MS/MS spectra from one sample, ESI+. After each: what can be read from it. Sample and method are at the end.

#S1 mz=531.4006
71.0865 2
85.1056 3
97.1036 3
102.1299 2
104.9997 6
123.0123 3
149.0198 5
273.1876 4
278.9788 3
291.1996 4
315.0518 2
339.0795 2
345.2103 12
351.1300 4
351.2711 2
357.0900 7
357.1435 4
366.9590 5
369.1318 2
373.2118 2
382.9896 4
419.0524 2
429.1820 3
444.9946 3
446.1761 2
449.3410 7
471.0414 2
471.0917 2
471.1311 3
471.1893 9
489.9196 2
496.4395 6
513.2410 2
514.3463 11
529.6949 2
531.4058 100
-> Tentative composition C33H55O5+. RT 917 s.

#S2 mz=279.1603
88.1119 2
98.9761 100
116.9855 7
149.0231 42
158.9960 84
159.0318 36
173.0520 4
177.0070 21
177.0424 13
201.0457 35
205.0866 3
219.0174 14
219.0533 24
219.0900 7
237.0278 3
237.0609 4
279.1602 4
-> Reads as calcium adduct ion (CaC13H28O2Na+). RT 1099 s.

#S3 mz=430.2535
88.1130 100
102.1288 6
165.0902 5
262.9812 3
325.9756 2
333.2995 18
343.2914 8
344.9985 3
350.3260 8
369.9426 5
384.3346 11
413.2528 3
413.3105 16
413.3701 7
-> Fragments with one fitting formula: 102.1288 C6H16N+, 88.1130 C5H14N+. No confident formula. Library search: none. RT 845 s.

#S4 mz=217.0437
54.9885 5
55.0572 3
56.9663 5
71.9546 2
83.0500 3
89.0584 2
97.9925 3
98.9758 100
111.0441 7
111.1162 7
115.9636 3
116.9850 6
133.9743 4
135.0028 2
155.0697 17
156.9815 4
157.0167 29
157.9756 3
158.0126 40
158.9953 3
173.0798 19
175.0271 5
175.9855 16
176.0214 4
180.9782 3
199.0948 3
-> Reads as calcium adduct ion (CaC4H14N2O4Na+). RT 790 s.

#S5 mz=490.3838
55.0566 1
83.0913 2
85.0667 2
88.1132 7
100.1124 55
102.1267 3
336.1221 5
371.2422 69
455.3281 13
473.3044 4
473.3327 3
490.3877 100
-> Fragments with one fitting formula: 100.1124 C6H14N+, 88.1132 C5H14N+. No confident formula. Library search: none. RT 881 s.

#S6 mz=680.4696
439.2014 3
495.2623 20 C30H40O4P+
551.3209 20
607.3879 30 C38H56O4P+ (C4H11N lost)
663.4500 100 C42H64O4P+ (NH3 lost)
680.4739 17 C42H67NO4P+ precursor
-> [M+NH4]+ of C42H63O4P; probably Tris(2,4-di-tert-butylphenyl)phosphate, CC(C)(C)c1ccc(OP(=O)(Oc2ccc(C(C)(C)C)cc2C(C)(C)C)Oc2ccc(C(C)(C)C)cc2C(C)(C)C)c(C(C)(C)C)c1 or a near isomer. RT 1008 s.
Ranked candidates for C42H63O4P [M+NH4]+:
Tris(2,4-di-tert-butylphenyl)phosphate, CC(C)(C)c1ccc(OP(=O)(Oc2ccc(C(C)(C)C)cc2C(C)(C)C)Oc2ccc(C(C)(C)C)cc2C(C)(C)C)c(C(C)(C)C)c1 0.36
tris(3,5-ditert-butylphenyl) phosphate, CC(C)(C)c1cc(OP(=O)(Oc2cc(C(C)(C)C)cc(C(C)(C)C)c2)Oc2cc(C(C)(C)C)cc(C(C)(C)C)c2)cc(C(C)(C)C)c1 0.04
not listed 0.60

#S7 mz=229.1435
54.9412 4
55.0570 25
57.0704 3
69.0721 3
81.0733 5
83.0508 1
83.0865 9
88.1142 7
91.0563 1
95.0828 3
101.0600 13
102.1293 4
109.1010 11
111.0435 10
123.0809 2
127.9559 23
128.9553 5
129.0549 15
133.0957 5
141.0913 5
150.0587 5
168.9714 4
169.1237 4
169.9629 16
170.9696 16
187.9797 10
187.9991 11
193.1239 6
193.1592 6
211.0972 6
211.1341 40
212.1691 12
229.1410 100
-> Mass differences fit H2O to 211.1341, 2 H2O to 193.1239, C6H10O4 to 83.0865. Fragments with one fitting formula: 169.1237 C10H17O2+, 109.1010 C8H13+, 83.0865 C6H11+, 57.0704 C4H9+. No confident formula. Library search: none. RT 773 s.

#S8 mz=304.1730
69.0352 6
69.0709 12 C5H9+
88.1134 15
98.9761 16
102.1298 2
104.9932 4
111.1172 27 C8H15+
113.0598 100 C6H9O2+
117.0211 3
138.9665 2
140.0008 4
157.0552 3
159.0326 5
183.9526 9
199.1698 37
199.8978 6
201.9597 4
219.0596 3
241.1613 2
243.9759 3
244.0133 5
262.9802 20
269.1479 6
269.1710 5
286.9617 6
287.1494 26 C15H19N4O2+ (NH3 lost)
287.2220 15
304.1739 31 C15H22N5O2+ precursor
-> Tentative composition C15H22N5O2+. The call may need more than this one scan. RT 842 s.
Ranked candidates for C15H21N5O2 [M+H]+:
N=C(N)NCCCC1NC(=O)C(Cc2ccccc2)NC1=O 0.48
not listed 0.52

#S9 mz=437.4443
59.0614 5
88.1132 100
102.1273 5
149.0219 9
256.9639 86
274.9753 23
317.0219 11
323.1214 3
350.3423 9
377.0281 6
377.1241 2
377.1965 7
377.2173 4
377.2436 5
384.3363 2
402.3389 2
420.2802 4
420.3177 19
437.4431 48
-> Fragments with one fitting formula: 88.1132 C5H14N+, 59.0614 C2H7N2+. No confident formula. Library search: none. RT 1057 s.

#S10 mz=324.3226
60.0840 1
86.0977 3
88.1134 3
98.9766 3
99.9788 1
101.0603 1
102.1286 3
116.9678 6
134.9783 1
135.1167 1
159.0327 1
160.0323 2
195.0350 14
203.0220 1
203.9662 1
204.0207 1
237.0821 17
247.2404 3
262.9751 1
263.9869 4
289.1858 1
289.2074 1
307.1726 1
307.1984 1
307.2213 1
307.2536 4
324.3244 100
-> Fragments with one fitting formula: 102.1286 C6H16N+, 86.0977 C5H12N+. No confident formula. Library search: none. RT 908 s.

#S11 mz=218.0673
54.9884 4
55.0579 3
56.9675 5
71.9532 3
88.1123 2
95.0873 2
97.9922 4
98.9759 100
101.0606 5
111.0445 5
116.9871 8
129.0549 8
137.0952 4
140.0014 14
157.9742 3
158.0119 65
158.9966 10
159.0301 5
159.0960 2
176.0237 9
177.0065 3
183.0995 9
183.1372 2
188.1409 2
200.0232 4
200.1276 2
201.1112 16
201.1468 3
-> Reads as calcium adduct ion (CaC7H16NO4+). RT 916 s.

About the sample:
Source: Rattus norvegicus
Feeding state: Fast
Treatment: caloric restriction 40%
Time: 52 weeks of diet
Genotype: low capacity runner
Method: reversed phase LC-QTOF
Material: plasma
Title: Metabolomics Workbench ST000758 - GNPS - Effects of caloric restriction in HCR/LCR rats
